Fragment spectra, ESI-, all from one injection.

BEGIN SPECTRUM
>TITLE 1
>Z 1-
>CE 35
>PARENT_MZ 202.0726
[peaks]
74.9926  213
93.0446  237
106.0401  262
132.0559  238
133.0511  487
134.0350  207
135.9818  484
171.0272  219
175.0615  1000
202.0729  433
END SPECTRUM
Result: Ion formula probably C9H8N5O-. This scan alone may not settle the call. Elutes at 975 s.

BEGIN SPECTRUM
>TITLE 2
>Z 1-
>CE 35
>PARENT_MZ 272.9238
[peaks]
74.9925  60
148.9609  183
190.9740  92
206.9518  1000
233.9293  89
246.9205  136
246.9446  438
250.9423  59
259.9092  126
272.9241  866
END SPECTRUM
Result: Likely inorganic or metal-containing ion. Elutes at 977 s.

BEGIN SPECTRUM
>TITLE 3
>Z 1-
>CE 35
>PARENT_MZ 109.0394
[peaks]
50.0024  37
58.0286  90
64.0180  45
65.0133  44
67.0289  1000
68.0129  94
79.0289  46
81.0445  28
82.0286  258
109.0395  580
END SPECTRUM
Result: Mass differences fit HCN to 82.0286, C2H2O to 67.0289. Elutes at 977 s.

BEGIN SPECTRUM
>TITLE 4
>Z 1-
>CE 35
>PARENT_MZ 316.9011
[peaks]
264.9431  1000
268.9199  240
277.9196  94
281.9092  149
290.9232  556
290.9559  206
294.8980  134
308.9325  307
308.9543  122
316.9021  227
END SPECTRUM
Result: Likely inorganic or metal-containing ion. Elutes at 978 s.

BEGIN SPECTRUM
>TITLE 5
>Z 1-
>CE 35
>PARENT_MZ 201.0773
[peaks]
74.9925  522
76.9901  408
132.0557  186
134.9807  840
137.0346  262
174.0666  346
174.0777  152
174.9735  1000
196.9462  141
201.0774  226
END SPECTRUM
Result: Mass differences fit HCN to 174.0666. Elutes at 978 s.

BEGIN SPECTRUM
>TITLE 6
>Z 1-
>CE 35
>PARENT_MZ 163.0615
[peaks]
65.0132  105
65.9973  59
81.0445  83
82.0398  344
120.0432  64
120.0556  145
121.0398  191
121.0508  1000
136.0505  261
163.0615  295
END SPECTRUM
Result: Mass differences fit HCN to 136.0505, C2H2O to 121.0508, HNCO to 120.0556. Low-mass fragments fit 121.0508 C4H9O4-. Elutes at 979 s.

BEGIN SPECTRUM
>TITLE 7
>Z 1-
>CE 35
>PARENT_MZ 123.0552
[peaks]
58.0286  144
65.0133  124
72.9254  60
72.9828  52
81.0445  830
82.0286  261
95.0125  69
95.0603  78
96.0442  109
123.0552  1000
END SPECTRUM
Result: Mass differences fit HCN to 96.0442, C2H2O to 81.0445. Elutes at 980 s.

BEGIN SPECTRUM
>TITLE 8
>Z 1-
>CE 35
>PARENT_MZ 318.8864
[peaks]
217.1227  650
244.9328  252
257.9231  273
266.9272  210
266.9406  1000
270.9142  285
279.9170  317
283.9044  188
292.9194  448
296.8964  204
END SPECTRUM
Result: Likely inorganic or metal-containing ion. Elutes at 980 s.

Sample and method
Acquired on: Q Exactive
Run type: blank
Method: HILIC negative mode DDA
Data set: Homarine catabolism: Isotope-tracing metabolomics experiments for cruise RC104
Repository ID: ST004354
